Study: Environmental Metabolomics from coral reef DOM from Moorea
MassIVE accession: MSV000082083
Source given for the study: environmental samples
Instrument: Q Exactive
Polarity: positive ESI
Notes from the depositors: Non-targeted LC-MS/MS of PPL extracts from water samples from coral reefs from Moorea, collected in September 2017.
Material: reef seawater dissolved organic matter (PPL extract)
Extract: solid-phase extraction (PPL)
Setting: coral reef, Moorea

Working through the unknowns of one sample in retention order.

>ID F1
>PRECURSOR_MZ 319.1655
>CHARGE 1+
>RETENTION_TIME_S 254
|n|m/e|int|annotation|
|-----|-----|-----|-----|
|1|84.081|220|C5H10N+|
|2|85.029|669|C4H5O2+|
|3|86.097|366|C5H12N+|
|4|120.081|135|C8H10N+|
|5|129.102|130|C6H13N2O+|
|6|130.065|535|C9H8N+|
|7|131.049|1000|C9H7O+|
|8|172.956|140||
|9|176.071|187|C10H10NO2+|
|10|319.165|960|precursor|
Interpretation: Ion C17H23N2O4+, likely [M+H]+ of C17H22N2O4; structure open.
Chance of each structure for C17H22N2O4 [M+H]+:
- C[N+](C)(C)CC(CC(=O)[O-])OC(=O)Cc1c[nH]c2ccccc12: 6%
- CCC(C)C1NC(=O)C(Cc2ccccc2)OC(=O)CNC1=O (in silico): 4%
- none of these: 90%

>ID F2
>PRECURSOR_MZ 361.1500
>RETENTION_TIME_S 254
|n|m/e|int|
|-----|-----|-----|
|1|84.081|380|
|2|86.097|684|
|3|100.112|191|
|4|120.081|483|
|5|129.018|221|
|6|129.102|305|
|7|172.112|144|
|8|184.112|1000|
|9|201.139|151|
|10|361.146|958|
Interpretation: Fragments with one fitting formula: 172.112 C12H14N+, 129.102 C6H13N2O+, 120.081 C8H10N+, 100.112 C6H14N+, 86.097 C5H12N+, 84.081 C5H10N+. Often a marker: 120.081 (phenylalanine immonium), 86.097 (leucine or isoleucine immonium), 84.081 (lysine or pipecolate immonium); isomers are possible.

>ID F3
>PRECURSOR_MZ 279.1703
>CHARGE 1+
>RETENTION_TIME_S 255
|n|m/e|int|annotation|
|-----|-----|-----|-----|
|1|86.097|1000|C5H12N+|
|2|120.081|137|C8H10N+|
|3|166.086|153|C9H12NO2+|
|4|279.170|89|precursor|
Interpretation: [M+H]+ of C15H22N2O3; probably H-Leu-Phe-OH, CC(C)CC(N)C(=O)NC(Cc1ccccc1)C(=O)O or a near isomer. Likely class: Carboxylic acids and derivatives.
Chance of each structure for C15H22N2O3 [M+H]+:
- H-Leu-Phe-OH, CC(C)CC(N)C(=O)NC(Cc1ccccc1)C(=O)O: 38%
- H-Ile-Phe, CCC(C)C(N)C(=O)NC(Cc1ccccc1)C(=O)O: 6%
- none of these: 56%

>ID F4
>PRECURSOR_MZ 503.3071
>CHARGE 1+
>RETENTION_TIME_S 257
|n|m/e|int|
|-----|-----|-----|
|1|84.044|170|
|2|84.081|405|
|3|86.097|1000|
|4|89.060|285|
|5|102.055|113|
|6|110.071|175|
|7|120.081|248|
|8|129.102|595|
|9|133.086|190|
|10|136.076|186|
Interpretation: Candidate ion formulas, none certain: C23H43N4O8+ (score 0.10, explains 86%). Fragments with one fitting formula: 136.076 C8H10NO+, 133.086 C6H13O3+, 129.102 C6H13N2O+, 120.081 C8H10N+, 110.071 C5H8N3+, 102.055 C4H8NO2+, 89.060 C4H9O2+, 86.097 C5H12N+, 84.081 C5H10N+, 84.044 C4H6NO+. Often a marker: 136.076 (tyrosine immonium), 133.086 (polyethylene glycol unit), 120.081 (phenylalanine immonium); isomers are possible.

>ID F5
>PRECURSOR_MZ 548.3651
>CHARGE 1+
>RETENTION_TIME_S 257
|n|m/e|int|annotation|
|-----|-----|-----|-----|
|1|84.045|164||
|2|84.081|363||
|3|86.097|1000||
|4|89.060|148|C4H9O2+|
|5|102.055|138||
|6|110.071|260||
|7|120.081|351||
|8|129.102|518||
|9|136.076|195||
|10|159.092|158||
Interpretation: Tentative composition C24H54NO12+. Likely class: Organooxygen compounds. This scan alone may not settle the call.

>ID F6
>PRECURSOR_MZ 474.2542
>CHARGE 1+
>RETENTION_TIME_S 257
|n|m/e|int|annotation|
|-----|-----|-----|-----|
|1|84.081|229||
|2|86.097|687||
|3|99.044|1000|C5H7O2+|
|4|103.039|159|C4H7O3+|
|5|117.055|250|C5H9O3+|
|6|120.081|251||
|7|129.102|270||
|8|159.092|132||
|9|161.081|139|C7H13O4+|
|10|393.212|176|C18H33O9+ (loss of CH7NO3)|
Interpretation: Tentative composition C19H40NO12+. This scan alone may not settle the call.

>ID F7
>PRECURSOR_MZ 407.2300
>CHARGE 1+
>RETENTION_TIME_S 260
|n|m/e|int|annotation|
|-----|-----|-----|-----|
|1|84.081|129|C5H10N+|
|2|86.097|1000|C5H12N+|
|3|120.081|340|C8H10N+|
|4|129.102|182|C6H13N2O+|
|5|131.118|137|C6H15N2O+|
|6|166.087|162|C9H12NO2+|
|7|205.098|105|C11H13N2O2+|
|8|225.124|81|C11H17N2O3+|
|9|242.150|207|C11H20N3O3+|
|10|276.134|139|C14H18N3O3+|
Interpretation: Tentatively Leu-Gln-Phe, CC(C)CC(N)C(=O)NC(CCC(N)=O)C(=O)NC(Cc1ccccc1)C(=O)O or a related isomer (C20H30N4O5, [M+H]+).
Chance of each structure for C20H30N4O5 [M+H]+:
- Leu-Gln-Phe, CC(C)CC(N)C(=O)NC(CCC(N)=O)C(=O)NC(Cc1ccccc1)C(=O)O: 38%
- Ile-Gln-Phe, CCC(C)C(N)C(=O)NC(CCC(N)=O)C(=O)NC(Cc1ccccc1)C(=O)O: 4%
- none of these: 58%

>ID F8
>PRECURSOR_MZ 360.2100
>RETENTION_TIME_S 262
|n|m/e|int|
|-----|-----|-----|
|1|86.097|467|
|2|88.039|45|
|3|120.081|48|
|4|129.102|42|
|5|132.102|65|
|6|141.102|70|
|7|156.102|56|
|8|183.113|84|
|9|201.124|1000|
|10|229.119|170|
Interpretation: Fragments with one fitting formula: 156.102 C8H14NO2+, 141.102 C7H13N2O+, 132.102 C6H14NO2+, 86.097 C5H12N+. Often a marker: 86.097 (leucine or isoleucine immonium); isomers are possible.

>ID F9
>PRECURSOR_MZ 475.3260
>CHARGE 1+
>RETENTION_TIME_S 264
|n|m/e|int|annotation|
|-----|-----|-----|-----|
|1|84.045|127|C4H6NO+|
|2|84.081|244|C5H10N+|
|3|86.097|724|C5H12N+|
|4|110.071|104|C5H8N3+|
|5|120.081|275|C8H10N+|
|6|129.102|291|C6H13N2O+|
|7|136.076|143|C8H10NO+|
|8|187.144|84|C9H19N2O2+|
|9|201.125|86|C12H18NaO+|
|10|475.326|1000|precursor|
Interpretation: Tentatively O=C1CCCCCNC(=O)CCCCCNC(=O)CCCCCNC(=O)CCCCCN1 or a related isomer (C24H44N4O4, [M+Na]+). Likely class: Lactams. This ion alone may not settle the call.

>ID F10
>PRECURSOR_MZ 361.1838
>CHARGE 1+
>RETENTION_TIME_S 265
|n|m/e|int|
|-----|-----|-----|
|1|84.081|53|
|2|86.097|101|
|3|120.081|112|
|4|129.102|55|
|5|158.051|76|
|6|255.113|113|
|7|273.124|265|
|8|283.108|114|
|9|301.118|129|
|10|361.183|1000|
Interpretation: Fragments with one fitting formula: 129.102 C6H13N2O+, 120.081 C8H10N+, 86.097 C5H12N+, 84.081 C5H10N+. Often a marker: 120.081 (phenylalanine immonium), 86.097 (leucine or isoleucine immonium), 84.081 (lysine or pipecolate immonium); isomers are possible.

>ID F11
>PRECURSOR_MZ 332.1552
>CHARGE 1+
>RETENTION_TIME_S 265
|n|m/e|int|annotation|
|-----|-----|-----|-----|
|1|84.081|256||
|2|86.097|1000||
|3|118.065|360||
|4|120.081|328||
|5|129.102|256||
|6|132.066|468||
|7|133.069|239||
|8|146.118|462||
|9|159.113|630||
|10|160.076|818|C10H10NO+|
Interpretation: Tentative composition C11H26NO10+. This scan alone may not settle the call.

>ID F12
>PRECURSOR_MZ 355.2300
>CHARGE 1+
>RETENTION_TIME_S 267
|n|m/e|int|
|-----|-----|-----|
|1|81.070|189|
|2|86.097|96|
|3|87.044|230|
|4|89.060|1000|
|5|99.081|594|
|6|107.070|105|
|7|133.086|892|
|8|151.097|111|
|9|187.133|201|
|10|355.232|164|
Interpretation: Fragments with one fitting formula: 151.097 C6H15O4+, 133.086 C6H13O3+, 107.070 C4H11O3+, 99.081 C6H11O+, 89.060 C4H9O2+, 87.044 C4H7O2+, 86.097 C5H12N+, 81.070 C6H9+. Often a marker: 133.086 (polyethylene glycol unit), 89.060 (polyethylene glycol unit); isomers are possible.

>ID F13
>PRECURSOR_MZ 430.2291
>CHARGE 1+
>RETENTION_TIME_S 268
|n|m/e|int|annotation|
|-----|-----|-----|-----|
|1|84.081|53||
|2|86.097|160||
|3|89.060|80|C4H9O2+|
|4|103.039|470|C4H7O3+|
|5|103.075|76|C5H11O2+|
|6|117.055|1000|C5H9O3+ (*CCOCC(=O)OC)|
|7|127.076|62|C7H11O2+|
|8|133.086|63|C6H13O3+|
|9|147.065|55|C6H11O4+|
|10|161.081|101|C7H13O4+ (*CCOCCOCC(=O)OC)|
Interpretation: [M+NH4]+ of C17H32O11, probably COC(=O)COCCOCCOCCOCCOCCOCCOCC(=O)O. Likely class: Carboxylic acids and derivatives.
Chance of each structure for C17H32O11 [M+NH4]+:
- COC(=O)COCCOCCOCCOCCOCCOCCOCC(=O)O: 72%
- none of these: 28%

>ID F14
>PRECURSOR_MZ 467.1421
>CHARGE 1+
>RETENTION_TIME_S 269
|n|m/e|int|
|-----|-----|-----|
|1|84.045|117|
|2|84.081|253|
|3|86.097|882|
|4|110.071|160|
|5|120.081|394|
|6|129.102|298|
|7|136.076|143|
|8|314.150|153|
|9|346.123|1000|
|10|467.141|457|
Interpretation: Candidate ion formulas, none certain: C18H21F2N8O3S+ (score 0.79, explains 94%); C20H27N4O5S2+ (score 0.21, explains 94%). If right, neutral C18H20F2N8O3S, [M+H]+. If C18H21F2N8O3S+: fragments: 129.102 C6H13N2O+, 120.081 C8H10N+, 110.071 C5H8N3+, 86.097 C5H12N+, 84.081 C5H10N+, 84.045 C4H6NO+.

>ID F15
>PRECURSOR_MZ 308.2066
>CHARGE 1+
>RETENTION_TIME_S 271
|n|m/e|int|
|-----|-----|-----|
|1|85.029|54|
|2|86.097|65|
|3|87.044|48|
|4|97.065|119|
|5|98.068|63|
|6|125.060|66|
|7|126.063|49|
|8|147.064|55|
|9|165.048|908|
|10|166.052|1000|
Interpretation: Fragments with one fitting formula: 97.065 C6H9O+, 86.097 C5H12N+, 85.029 C4H5O2+.

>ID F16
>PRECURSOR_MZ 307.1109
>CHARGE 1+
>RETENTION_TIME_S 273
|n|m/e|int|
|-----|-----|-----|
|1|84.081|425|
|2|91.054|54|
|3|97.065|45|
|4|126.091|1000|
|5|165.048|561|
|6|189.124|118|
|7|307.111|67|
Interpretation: Candidate ion formulas, none certain: C15H19N2O3S+ (score 0.80, explains 96%). If right, neutral C15H18N2O3S, [M+H]+. If C15H19N2O3S+: peaks explained: 165.048 C8H9N2S+, 126.091 C7H12NO+, 97.065 C6H9O+, 91.054 C7H7+, 84.081 C5H10N+.

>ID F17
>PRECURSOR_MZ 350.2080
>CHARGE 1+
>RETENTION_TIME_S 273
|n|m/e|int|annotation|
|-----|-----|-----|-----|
|1|86.097|982|C5H12N+|
|2|120.081|235|C8H10N+|
|3|157.134|1000|C8H17N2O+|
|4|166.086|274|C9H12NO2+|
|5|185.129|330|C9H17N2O2+|
|6|237.124|84|C12H17N2O3+|
Interpretation: [M+H]+ of C18H27N3O4; probably Ile-Ala-Phe, CCC(C)C(N)C(=O)NC(C)C(=O)NC(Cc1ccccc1)C(=O)O or a near isomer. Likely class: Polypeptides.
Chance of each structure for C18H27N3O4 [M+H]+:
- Ile-Ala-Phe, CCC(C)C(N)C(=O)NC(C)C(=O)NC(Cc1ccccc1)C(=O)O: 73%
- Leu-Ala-Phe, CC(C)CC(N)C(=O)NC(C)C(=O)NC(Cc1ccccc1)C(=O)O: 6%
- none of these: 21%

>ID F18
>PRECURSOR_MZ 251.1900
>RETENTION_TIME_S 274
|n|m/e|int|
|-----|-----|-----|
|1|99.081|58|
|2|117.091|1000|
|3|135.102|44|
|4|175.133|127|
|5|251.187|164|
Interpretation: Unassigned.

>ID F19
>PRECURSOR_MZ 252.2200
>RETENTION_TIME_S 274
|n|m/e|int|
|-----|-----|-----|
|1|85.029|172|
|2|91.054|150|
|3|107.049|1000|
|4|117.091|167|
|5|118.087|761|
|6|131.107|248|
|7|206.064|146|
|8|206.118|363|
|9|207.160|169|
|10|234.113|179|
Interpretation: Unknown.

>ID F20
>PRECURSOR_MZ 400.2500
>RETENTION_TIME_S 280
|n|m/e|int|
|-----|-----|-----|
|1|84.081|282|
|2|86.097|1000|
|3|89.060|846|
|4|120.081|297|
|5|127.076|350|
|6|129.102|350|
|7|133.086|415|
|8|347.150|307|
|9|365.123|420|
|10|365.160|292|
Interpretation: Fragments with one fitting formula: 133.086 C6H13O3+, 129.102 C6H13N2O+, 127.076 C7H11O2+, 120.081 C8H10N+, 89.060 C4H9O2+, 86.097 C5H12N+, 84.081 C5H10N+. Often a marker: 133.086 (polyethylene glycol unit), 120.081 (phenylalanine immonium), 89.060 (polyethylene glycol unit); isomers are possible.

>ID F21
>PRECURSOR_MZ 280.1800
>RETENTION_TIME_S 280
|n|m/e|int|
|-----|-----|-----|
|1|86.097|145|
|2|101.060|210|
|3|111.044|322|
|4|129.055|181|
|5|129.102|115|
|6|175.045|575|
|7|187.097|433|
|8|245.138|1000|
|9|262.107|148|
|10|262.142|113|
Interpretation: Fragments with one fitting formula: 129.102 C6H13N2O+, 101.060 C5H9O2+, 86.097 C5H12N+.

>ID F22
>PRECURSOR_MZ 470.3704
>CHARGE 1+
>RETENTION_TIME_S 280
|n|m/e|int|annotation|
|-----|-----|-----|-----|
|1|84.081|57|C5H10N+|
|2|86.097|158|C5H12N+|
|3|100.112|139|C6H14N+|
|4|120.081|78|C8H10N+|
|5|209.165|165|C12H21N2O+|
|6|210.149|137|C12H20NO2+|
|7|226.191|62|C12H24N3O+|
|8|336.228|78||
|9|435.333|248|C24H43N4O3+ (loss of H2O + NH3)|
|10|453.344|1000|C24H45N4O4+ (loss of NH3)|
Interpretation: Tentatively O=C1CCCCC(=O)NCCCCCCNC(=O)CCCCC(=O)NCCCCCCN1 (C24H44N4O4, [M+NH4]+). Likely class: Lactams.
Chance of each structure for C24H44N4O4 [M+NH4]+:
- O=C1CCCCC(=O)NCCCCCCNC(=O)CCCCC(=O)NCCCCCCN1: 65%
- none of these: 35%

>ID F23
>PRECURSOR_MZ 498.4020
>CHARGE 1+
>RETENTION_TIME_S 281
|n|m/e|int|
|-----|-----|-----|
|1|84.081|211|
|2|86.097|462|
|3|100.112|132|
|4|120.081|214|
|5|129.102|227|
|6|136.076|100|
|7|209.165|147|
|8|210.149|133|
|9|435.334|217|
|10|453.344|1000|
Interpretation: Candidate ion formulas, none certain: C26H52N5O4+ (score 0.14, explains 80%). Mass differences fit C2H7N to 453.344. Fragments with one fitting formula: 129.102 C6H13N2O+, 120.081 C8H10N+, 100.112 C6H14N+, 86.097 C5H12N+, 84.081 C5H10N+. Often a marker: 120.081 (phenylalanine immonium), 84.081 (lysine or pipecolate immonium); isomers are possible.

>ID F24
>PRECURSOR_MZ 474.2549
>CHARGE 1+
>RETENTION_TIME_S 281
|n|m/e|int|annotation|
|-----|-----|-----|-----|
|1|86.097|79||
|2|87.044|59|C4H7O2+|
|3|89.060|105|C4H9O2+|
|4|103.039|533|C4H7O3+|
|5|103.075|68|C5H11O2+|
|6|113.060|63|C6H9O2+|
|7|117.055|1000|C5H9O3+ (*CCOCC(=O)OC)|
|8|127.075|101|C7H11O2+|
|9|133.086|85|C6H13O3+|
|10|161.081|113|C7H13O4+ (*CCOCCOCC(=O)OC)|
Interpretation: [M+NH4]+ of C19H36O12, probably COC(=O)COCCOCCOCCOCCOCCOCCOCCOCC(=O)O. Likely class: Carboxylic acids and derivatives.
Chance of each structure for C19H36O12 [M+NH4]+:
- COC(=O)COCCOCCOCCOCCOCCOCCOCCOCC(=O)O: 71%
- none of these: 29%

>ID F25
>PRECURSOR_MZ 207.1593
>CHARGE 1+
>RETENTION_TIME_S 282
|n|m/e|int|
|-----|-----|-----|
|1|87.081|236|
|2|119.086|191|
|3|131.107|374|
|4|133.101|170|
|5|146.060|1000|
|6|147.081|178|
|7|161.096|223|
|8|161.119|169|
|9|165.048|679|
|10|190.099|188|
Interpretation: Ion formula C10H23O4+; adduct and structure open. This scan alone may not settle the call. Much of the strong signal is not assigned to this ion.

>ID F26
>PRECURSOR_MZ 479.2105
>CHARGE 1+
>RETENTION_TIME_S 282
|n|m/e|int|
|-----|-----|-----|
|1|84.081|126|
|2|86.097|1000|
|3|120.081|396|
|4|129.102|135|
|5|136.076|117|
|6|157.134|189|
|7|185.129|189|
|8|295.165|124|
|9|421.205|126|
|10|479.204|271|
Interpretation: Fragments with one fitting formula: 157.134 C8H17N2O+, 136.076 C8H10NO+, 129.102 C6H13N2O+, 120.081 C8H10N+, 86.097 C5H12N+, 84.081 C5H10N+. Often a marker: 120.081 (phenylalanine immonium), 86.097 (leucine or isoleucine immonium); isomers are possible.

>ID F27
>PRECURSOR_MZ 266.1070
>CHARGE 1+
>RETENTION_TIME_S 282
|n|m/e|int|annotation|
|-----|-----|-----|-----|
|1|182.050|1000|C6H8N5S+ (*Nc1nc(SC)nc2nc[nH]c12)|
|2|231.070|73|C11H11N4S+ (loss of H2O + NH3)|
|3|248.096|143|C11H14N5S+ (loss of H2O)|
|4|266.107|599|precursor|
Interpretation: [M+H]+ of C11H15N5OS, probably CSc1nc(NCC=C(C)CO)c2[nH]cnc2n1. Likely class: Imidazopyrimidines.
Chance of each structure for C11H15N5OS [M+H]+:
- CSc1nc(NCC=C(C)CO)c2[nH]cnc2n1: 80%
- none of these: 20%

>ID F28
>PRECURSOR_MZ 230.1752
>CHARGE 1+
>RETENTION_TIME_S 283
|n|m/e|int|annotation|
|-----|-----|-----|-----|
|1|112.112|269|C7H14N+|
|2|130.123|326|C7H16NO+ (*N1CCCCC1CCO)|
|3|141.048|43||
|4|174.113|1000|C8H16NO3+ (*OC(=O)N1CCCCC1CCO)|
|5|230.175|357|precursor|
Interpretation: [M+H]+ of C12H23NO3, probably Icaridin, CCC(C)OC(=O)N1CCCCC1CCO.
Chance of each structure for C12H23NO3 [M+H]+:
- Icaridin, CCC(C)OC(=O)N1CCCCC1CCO: 81%
- none of these: 19%

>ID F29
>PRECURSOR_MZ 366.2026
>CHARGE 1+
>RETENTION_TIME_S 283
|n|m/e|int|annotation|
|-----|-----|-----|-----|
|1|86.097|347|C5H12N+|
|2|120.081|730|C8H10N+|
|3|132.102|98|C6H14NO2+|
|4|162.091|85|C10H12NO+|
|5|166.086|114|C9H12NO2+|
|6|173.129|1000|C8H17N2O2+|
|7|201.123|198|C9H17N2O3+|
|8|207.113|176|C11H15N2O2+|
|9|219.134|148|C9H19N2O4+|
|10|235.108|115|C12H15N2O3+|
Interpretation: Tentatively Ser-Leu-Phe, CC(C)CC(NC(=O)C(N)CO)C(=O)NC(Cc1ccccc1)C(=O)O or a related isomer (C18H27N3O5, [M+H]+). Likely class: Polypeptides.
Chance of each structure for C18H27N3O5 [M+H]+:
- Ser-Leu-Phe, CC(C)CC(NC(=O)C(N)CO)C(=O)NC(Cc1ccccc1)C(=O)O: 13%
- Ser-Ile-Phe, CCC(C)C(NC(=O)C(N)CO)C(=O)NC(Cc1ccccc1)C(=O)O: 7%
- none of these: 80%

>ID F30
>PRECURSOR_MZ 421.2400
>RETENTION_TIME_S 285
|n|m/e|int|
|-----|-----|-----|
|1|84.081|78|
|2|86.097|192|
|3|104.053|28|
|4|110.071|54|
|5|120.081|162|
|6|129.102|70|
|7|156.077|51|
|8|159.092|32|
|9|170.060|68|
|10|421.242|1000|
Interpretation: Fragments with one fitting formula: 159.092 C10H11N2+, 156.077 C6H10N3O2+, 120.081 C8H10N+, 110.071 C5H8N3+, 86.097 C5H12N+, 84.081 C5H10N+. Often a marker: 159.092 (tryptophan immonium), 120.081 (phenylalanine immonium), 110.071 (histidine immonium); isomers are possible.

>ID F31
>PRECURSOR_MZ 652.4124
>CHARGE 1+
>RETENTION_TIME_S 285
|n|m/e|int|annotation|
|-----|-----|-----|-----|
|1|84.081|136||
|2|86.097|275||
|3|87.044|163|C4H7O2+|
|4|89.060|1000|C4H9O2+|
|5|110.071|72||
|6|120.081|105||
|7|129.102|158||
|8|133.086|750|C6H13O3+|
|9|136.076|74||
|10|177.112|220|C8H17O4+|
Interpretation: Tentative composition C28H62NO15+. Likely class: Organooxygen compounds.

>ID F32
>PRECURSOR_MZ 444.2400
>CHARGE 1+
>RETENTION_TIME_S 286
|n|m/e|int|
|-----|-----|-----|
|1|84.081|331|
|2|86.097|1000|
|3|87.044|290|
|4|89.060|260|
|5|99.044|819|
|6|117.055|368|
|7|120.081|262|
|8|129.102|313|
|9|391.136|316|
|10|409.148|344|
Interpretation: Candidate ion formulas, none certain: C25H34NO6+ (score 0.10, explains 64%). Fragments with one fitting formula: 129.102 C6H13N2O+, 120.081 C8H10N+, 117.055 C5H9O3+, 99.044 C5H7O2+, 89.060 C4H9O2+, 87.044 C4H7O2+, 86.097 C5H12N+, 84.081 C5H10N+. Often a marker: 120.081 (phenylalanine immonium), 89.060 (polyethylene glycol unit), 86.097 (leucine or isoleucine immonium); isomers are possible.

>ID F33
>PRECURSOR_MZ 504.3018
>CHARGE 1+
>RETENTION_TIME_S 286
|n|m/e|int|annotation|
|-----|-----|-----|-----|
|1|86.097|151||
|2|87.044|45|C4H7O2+|
|3|89.060|384|C4H9O2+ (*CCOCCO)|
|4|117.055|1000|C5H9O3+|
|5|133.086|276|C6H13O3+ (*CCOCCOCCO)|
|6|161.081|91|C7H13O4+|
|7|177.112|78|C8H17O4+ (*CCOCCOCCOCCO)|
Interpretation: [M+NH4]+ of C21H42O12, probably COC(=O)COCCOCCOCCOCCOCCOCCOCCOCCOCCO. Likely class: Carboxylic acids and derivatives.
Chance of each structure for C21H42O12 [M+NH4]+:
- COC(=O)COCCOCCOCCOCCOCCOCCOCCOCCOCCO: 77%
- none of these: 23%

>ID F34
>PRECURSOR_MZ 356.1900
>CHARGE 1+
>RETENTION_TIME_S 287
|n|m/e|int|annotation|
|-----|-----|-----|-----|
|1|86.097|179||
|2|88.022|144||
|3|101.060|612|C5H9O2+|
|4|116.053|296||
|5|117.055|1000|C5H9O3+|
|6|120.081|122||
|7|275.127|100||
|8|303.123|128||
|9|321.133|215||
|10|339.144|160||
Interpretation: Tentatively COC(=O)COCCOCCOCCOCCOCC(=O)OC or a related isomer (C14H26O9, [M+NH4]+).
Chance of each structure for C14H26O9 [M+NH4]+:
- COC(=O)COCCOCCOCCOCCOCC(=O)OC: 8%
- O=C(O)CCOCCOCCOCCOCCOCCC(=O)O: 5%
- none of these: 87%
